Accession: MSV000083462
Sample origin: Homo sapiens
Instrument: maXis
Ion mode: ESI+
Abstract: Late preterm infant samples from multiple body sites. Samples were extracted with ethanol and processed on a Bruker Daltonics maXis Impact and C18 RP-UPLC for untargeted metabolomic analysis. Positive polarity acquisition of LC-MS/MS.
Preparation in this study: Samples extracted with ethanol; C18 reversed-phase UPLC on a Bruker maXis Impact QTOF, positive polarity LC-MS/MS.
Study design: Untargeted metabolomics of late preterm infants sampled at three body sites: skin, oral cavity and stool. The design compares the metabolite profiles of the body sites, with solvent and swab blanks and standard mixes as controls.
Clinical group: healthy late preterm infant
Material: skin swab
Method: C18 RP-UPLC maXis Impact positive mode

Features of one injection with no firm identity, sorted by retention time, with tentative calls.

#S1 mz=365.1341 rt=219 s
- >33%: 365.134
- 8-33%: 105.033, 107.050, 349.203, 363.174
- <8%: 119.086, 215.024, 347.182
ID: Ion formula probably C20H22NaO5+. This scan alone may not settle the call.

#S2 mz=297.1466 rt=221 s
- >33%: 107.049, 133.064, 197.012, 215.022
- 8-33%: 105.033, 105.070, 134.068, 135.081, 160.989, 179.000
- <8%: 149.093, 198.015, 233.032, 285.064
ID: Likely formula C19H20O3 ([M+H]+, ion C19H21O3+). This scan alone may not settle the call.
Peak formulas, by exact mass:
- 105.033 = C7H5O+
- 105.070 = C8H9+
- 107.049 = C7H7O+
- 133.064 = C9H9O+
- 135.081 = C9H11O+
Candidates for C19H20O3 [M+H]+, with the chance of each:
- acerogenin C, O=C1CCCCc2ccc(O)c(c2)Oc2ccc(cc2)CC1 7%
- Acerogenin L, O=C1CCCCc2ccc(cc2)Oc2cc(ccc2O)CC1 6%
- none of these 87%

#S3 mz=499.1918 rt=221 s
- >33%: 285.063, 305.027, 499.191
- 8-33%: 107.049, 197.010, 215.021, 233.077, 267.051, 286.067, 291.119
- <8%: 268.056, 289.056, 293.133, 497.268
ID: Ion formula probably C25H32NaO9+. This ion alone may not settle the call.
Peak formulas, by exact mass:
- 197.010 = C8H5O6+
- 215.021 = C8H7O7+
- 233.077 = C11H14NaO4+
- 285.063 = C12H13O8+
- 291.119 = C14H20NaO5+
- 499.191 = precursor
